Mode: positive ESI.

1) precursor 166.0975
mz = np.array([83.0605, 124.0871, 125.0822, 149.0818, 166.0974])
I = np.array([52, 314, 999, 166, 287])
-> Ion C8H12N3O+, likely [M+H]+ of C8H11N3O; structure open. Retention time: 13.1 min.

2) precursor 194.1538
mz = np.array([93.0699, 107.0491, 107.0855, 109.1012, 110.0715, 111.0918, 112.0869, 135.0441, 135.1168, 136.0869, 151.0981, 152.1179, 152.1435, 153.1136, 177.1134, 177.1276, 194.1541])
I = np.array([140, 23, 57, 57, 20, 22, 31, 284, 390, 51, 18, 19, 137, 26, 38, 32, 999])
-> Ion C12H20NO+, likely [M+H]+ of C12H19NO; structure open. Retention time: 13.1 min.
Peaks:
  m/z 93.0699 C7H9+
  m/z 107.0491 C7H7O+
  m/z 107.0855 C8H11+
  m/z 109.1012 C8H13+
  m/z 135.1168 C10H15+
  m/z 152.1435 C10H18N+
  m/z 177.1276 C12H17O+
  m/z 194.1541 precursor

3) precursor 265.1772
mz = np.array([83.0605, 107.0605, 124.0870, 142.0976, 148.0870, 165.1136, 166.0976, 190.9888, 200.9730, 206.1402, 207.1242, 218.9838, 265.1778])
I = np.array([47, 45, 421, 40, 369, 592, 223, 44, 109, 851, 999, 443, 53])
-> Tentative formulas, best first: C12H21N6O+ (76% of fragment height). Fragments with one fitting formula: 166.0976 C8H12N3O+, 165.1136 C8H13N4+, 148.0870 C8H10N3+, 124.0870 C6H10N3+. Retention time: 13.1 min.

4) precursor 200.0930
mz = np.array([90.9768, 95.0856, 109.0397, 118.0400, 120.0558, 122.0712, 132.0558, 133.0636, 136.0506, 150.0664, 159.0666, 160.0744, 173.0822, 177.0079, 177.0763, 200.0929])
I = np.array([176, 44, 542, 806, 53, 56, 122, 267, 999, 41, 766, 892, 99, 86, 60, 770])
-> Composition C10H10N5+; not identified further. Retention time: 13.1 min.
Peaks:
  m/z 118.0400 C6H4N3+
  m/z 120.0558 C6H6N3+
  m/z 122.0712 C6H8N3+
  m/z 132.0558 C7H6N3+
  m/z 133.0636 C7H7N3+•
  m/z 159.0666 C8H7N4+
  m/z 160.0744 C8H8N4+•
  m/z 173.0822 C9H9N4+
  m/z 200.0929 precursor

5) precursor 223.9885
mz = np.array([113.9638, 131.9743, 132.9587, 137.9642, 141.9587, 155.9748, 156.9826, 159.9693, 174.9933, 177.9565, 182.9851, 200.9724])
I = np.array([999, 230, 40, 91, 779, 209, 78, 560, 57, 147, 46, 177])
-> Reads as inorganic or metal-containing ion. Retention time: 13.1 min.

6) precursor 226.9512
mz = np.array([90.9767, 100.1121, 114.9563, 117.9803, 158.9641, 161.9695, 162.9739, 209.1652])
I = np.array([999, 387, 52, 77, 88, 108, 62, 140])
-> Likely salt cluster ion: C3H3O6Na4+. A better scan would help confirm this. Retention time: 13.1 min.

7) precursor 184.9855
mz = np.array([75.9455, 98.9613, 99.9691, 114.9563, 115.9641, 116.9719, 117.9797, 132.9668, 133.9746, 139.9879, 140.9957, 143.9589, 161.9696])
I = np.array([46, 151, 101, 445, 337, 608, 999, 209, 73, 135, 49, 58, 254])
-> Reads as inorganic or metal-containing ion. Retention time: 13.1 min.

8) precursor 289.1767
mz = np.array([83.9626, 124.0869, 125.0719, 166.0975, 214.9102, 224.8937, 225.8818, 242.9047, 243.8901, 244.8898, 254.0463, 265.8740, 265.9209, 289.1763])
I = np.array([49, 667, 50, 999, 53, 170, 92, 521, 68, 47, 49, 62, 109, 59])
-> Ion C14H21N6O+, likely [M+H]+ of C14H20N6O; structure open. A better scan would help confirm this. Retention time: 13.1 min.
Peaks:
  m/z 124.0869 C6H10N3+
  m/z 125.0719 C6H9N2O+
  m/z 166.0975 C8H12N3O+
  m/z 289.1763 precursor

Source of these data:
Source given for the study: environmental samples
Mass spectrometer: Q Exactive
Study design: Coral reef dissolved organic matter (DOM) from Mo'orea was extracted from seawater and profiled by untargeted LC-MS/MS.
Setting: coral reef, Mo'orea
Material: seawater DOM (PPL extract)
Method: Q Exactive LC-MS/MS, PPL extract
Dataset: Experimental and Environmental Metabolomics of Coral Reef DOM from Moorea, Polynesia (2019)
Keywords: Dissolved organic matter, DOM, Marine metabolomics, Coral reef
